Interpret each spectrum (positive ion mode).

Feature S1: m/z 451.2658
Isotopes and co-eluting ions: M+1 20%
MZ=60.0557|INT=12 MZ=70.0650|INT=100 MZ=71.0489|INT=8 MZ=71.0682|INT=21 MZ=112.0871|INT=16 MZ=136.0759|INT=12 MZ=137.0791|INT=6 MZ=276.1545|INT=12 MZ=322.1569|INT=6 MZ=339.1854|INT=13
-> Tentatively Arg-Leu-Tyr, CC(C)CC(NC(=O)C(N)CCCN=C(N)N)C(=O)NC(Cc1ccc(O)cc1)C(=O)O or a related isomer (C21H34N6O5, [M+H]+). Class: Polypeptides. Observed at 9.4 min. Energy setting: 50.
Peaks: m/z 276.1545 C11H22N3O5+ | m/z 136.0759 C8H10NO+ | m/z 112.0871 C5H10N3+ | m/z 71.0489 C4H7O+ | m/z 70.0650 C4H8N+

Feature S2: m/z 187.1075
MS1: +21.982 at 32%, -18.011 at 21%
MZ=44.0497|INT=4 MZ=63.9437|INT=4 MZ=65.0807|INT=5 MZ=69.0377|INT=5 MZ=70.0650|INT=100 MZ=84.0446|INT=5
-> Tentatively Alanyl-proline, CC(N)C(=O)N1CCCC1C(=O)O or a related isomer (C8H14N2O3, [M+H]+). Class: Carboxylic acids and derivatives. Observed at 9.4 min. Energy setting: 50.
Peaks: m/z 84.0446 C4H6NO+ | m/z 70.0650 C4H8N+ | m/z 44.0497 C2H6N+
Possible structures for C8H14N2O3 [M+H]+ (probability): 0.59 Alanyl-proline, CC(N)C(=O)N1CCCC1C(=O)O | 0.41 not listed

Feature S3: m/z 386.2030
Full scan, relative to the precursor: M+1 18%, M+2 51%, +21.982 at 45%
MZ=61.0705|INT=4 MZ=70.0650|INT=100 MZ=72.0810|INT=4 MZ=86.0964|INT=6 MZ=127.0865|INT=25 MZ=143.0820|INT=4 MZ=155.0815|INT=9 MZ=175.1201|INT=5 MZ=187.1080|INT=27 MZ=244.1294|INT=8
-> Likely formula C16H27N5O6 ([M+H]+, ion C16H28N5O6+). Class: Polypeptides. Observed at 9.4 min. Energy setting: 50.
Peaks: m/z 244.1294 C10H18N3O4+ | m/z 187.1080 C8H15N2O3+ | m/z 155.0815 C7H11N2O2+ | m/z 143.0820 C6H11N2O2+ | m/z 127.0865 C6H11N2O+ | m/z 86.0964 C5H12N+ | m/z 70.0650 C4H8N+
Possible structures for C16H27N5O6 [M+H]+ (probability): 0.17 CC(N)C(=O)NC(C)C(=O)NCC(=O)N1CCCC1C(=O)NC(C)C(=O)O (in silico) | 0.83 not listed

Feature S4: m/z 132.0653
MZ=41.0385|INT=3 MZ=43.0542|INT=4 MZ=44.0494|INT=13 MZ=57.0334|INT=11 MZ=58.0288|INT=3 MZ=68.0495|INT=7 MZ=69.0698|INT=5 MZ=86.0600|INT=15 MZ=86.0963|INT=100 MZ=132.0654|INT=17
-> Ion formula C5H10NO3+; adduct and structure open. Much of the strong signal is not assigned to this ion. The spectrum may be mixed. Observed at 9.4 min. Energy setting: 50.

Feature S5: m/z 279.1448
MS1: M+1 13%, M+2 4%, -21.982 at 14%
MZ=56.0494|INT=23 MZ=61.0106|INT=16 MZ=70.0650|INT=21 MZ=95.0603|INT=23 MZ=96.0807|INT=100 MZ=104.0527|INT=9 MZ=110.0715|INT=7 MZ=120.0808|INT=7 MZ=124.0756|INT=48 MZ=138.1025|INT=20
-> Ion formula probably C13H19N4O3+. Observed at 9.4 min. Energy setting: 50.
Peaks: m/z 138.1025 C7H12N3+ | m/z 124.0756 C7H10NO+ | m/z 120.0808 C8H10N+ | m/z 110.0715 C5H8N3+ | m/z 96.0807 C6H10N+ | m/z 95.0603 C5H7N2+ | m/z 70.0650 C4H8N+ | m/z 56.0494 C3H6N+
Possible structures for C13H20N4O4 [M+H-H2O]+ (probability): 0.22 O=C(O)C(Cc1cnc[nH]1)NCCN1CCCC1C(=O)O | 0.78 not listed

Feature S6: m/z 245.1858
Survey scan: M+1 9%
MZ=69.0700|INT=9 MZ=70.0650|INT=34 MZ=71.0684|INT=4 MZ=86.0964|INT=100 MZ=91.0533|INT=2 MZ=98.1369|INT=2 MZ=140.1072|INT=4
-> Tentatively H-Leu-Ile-OH, CCC(C)C(NC(=O)C(N)CC(C)C)C(=O)O or a related isomer (C12H24N2O3, [M+H]+). Class: Carboxylic acids and derivatives. Observed at 9.4 min. Energy setting: 50.
Peaks: m/z 140.1072 C8H14NO+ | m/z 86.0964 C5H12N+ | m/z 70.0650 C4H8N+ | m/z 69.0700 C5H9+

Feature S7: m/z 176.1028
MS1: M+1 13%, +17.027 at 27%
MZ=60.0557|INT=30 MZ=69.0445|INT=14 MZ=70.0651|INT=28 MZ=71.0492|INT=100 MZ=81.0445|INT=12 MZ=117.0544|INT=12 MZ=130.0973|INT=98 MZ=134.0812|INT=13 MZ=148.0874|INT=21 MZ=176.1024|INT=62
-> [M+H]+ of C6H13N3O3; best candidate, uncertain: 5-Guanidino-2-hydroxypentanoic acid, N=C(N)NCCCC(O)C(=O)O. Observed at 9.4 min. Energy setting: 50.
Peaks: m/z 176.1024 C6H14N3O3+ precursor | m/z 134.0812 C5H12NO3+ (loss of CH2N2) | m/z 130.0973 C5H12N3O+ (loss of CH2O2) | m/z 117.0544 C5H9O3+ (loss of CH5N3) | m/z 81.0445 C4H5N2+ (loss of C2H9NO3) | m/z 71.0492 C4H7O+ | m/z 70.0651 C4H8N+ | m/z 69.0445 C3H5N2+
Possible structures for C6H13N3O3 [M+H]+ (probability): 0.61 5-Guanidino-2-hydroxypentanoic acid, N=C(N)NCCCC(O)C(=O)O | 0.39 not listed

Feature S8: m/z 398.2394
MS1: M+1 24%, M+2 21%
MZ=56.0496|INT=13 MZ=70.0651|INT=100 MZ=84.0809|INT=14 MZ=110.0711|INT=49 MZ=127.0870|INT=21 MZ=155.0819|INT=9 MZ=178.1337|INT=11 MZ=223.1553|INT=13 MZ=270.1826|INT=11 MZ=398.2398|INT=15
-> Likely formula C18H31N5O5 ([M+H]+, ion C18H32N5O5+). Class: Polypeptides. Observed at 9.4 min. Energy setting: 50.
Peaks: m/z 398.2398 C18H32N5O5+ precursor | m/z 223.1553 C11H19N4O+ | m/z 178.1337 C10H16N3+ | m/z 155.0819 C7H11N2O2+ | m/z 127.0870 C6H11N2O+ | m/z 110.0711 C5H8N3+ | m/z 84.0809 C5H10N+ | m/z 70.0651 C4H8N+ | m/z 56.0496 C3H6N+
Possible structures for C18H31N5O5 [M+H]+ (probability): 0.13 NCCCCC(NC(=O)C1CCCN1C(=O)C1CCCN1C(=O)CN)C(=O)O (in silico) | 0.04 NCCCCC(NC(=O)C1CCCN1C(=O)CNC(=O)C1CCCN1)C(=O)O (in silico) | 0.83 not listed

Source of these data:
Sample origin: Escherichia coli
Mass spectrometer: Thermo Orbitrap Exploris 240
Sample: dose: 4x MIC; time: 4 h; material: culture supernatant; strain: clinical isolate
Title: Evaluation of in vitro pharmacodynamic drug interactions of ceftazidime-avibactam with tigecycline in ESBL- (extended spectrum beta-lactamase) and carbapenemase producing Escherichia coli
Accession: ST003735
